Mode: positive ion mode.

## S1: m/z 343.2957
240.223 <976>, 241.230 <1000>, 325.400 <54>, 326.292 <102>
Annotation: Best ion formula, uncertain: C19H39N2O3+. This scan alone may not settle the call. Much of the strong signal is not assigned to this ion. RT = 65.4 min Collision energy 35.

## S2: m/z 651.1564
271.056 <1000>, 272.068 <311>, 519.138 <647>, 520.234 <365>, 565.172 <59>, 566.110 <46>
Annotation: Best ion formula, uncertain: C29H31O17+. The call may need more than this one scan. RT = 64.4 min Collision energy 35.

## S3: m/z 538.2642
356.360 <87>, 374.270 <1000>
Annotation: Ranked ion formulas (unconfirmed): C27H40NO10+ (50% of fragment height). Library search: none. RT = 64.9 min Collision energy 35.

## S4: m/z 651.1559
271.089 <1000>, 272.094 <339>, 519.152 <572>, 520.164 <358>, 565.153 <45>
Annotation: Ranked ion formulas (unconfirmed): C37H26F3N2O4S+ (88% of fragment height). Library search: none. RT = 66.3 min Collision energy 35.

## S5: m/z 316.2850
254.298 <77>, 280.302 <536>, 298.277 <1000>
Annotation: Best ion formula, uncertain: C18H38NO3+. This scan alone may not settle the call. RT = 64.7 min Collision energy 35.

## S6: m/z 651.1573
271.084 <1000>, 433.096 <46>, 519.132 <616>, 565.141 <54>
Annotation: Ranked ion formulas (unconfirmed): C26H35O17S+ (95% of fragment height). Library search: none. RT = 65.2 min Collision energy 35.

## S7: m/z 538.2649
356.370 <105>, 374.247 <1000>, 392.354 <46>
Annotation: Ranked ion formulas (unconfirmed): C27H40NO10+ (56% of fragment height). Top candidate: [M+NH4]+ of C27H36O10. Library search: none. RT = 64.8 min Collision energy 35.

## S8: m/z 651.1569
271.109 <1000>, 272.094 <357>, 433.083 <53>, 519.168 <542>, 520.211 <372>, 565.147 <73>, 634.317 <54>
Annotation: No formula scored well. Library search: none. RT = 65.3 min Collision energy 35.

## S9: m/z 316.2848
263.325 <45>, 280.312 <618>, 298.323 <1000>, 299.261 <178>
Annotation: Best ion formula, uncertain: C18H38NO3+. Much of the strong signal is not assigned to this ion. RT = 64.4 min Collision energy 35.

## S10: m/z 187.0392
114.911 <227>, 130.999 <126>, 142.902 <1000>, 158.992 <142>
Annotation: Reads as inorganic or metal-containing ion. Estimated probability 0.65. RT = 66.3 min Collision energy 35.

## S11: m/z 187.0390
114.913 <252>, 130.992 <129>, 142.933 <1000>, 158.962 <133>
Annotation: Reads as inorganic or metal-containing ion. Estimated probability 0.65. RT = 66.6 min Collision energy 35.

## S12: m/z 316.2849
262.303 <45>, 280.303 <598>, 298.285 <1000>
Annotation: Best ion formula, uncertain: C18H38NO3+. This scan alone may not settle the call. Much of the strong signal is not assigned to this ion. RT = 64.4 min Collision energy 35.

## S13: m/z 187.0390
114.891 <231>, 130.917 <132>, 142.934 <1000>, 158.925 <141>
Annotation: Reads as inorganic or metal-containing ion. Estimated probability 0.65. RT = 66.7 min Collision energy 35.

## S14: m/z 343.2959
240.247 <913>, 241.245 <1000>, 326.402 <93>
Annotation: Ion formula C19H39N2O3+; adduct and structure open. This scan alone may not settle the call. Much of the strong signal is not assigned to this ion. RT = 65.5 min Collision energy 35.

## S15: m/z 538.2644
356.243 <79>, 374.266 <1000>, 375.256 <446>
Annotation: Ranked ion formulas (unconfirmed): C27H40NO10+ (65% of fragment height). Top candidate: [M+NH4]+ of C27H36O10. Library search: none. RT = 65.2 min Collision energy 35.

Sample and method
Listed for the study as a whole: Petroselinum crispum, blank sample
Instrument: LTQ-FT (Thermo Fisher Scientific)
Sample metadata: tissue: shoot; treatment: cultivation shelf grown, 34S labeled; cultivar: Paramount
Study: LC-MS analysis of parsley
Repository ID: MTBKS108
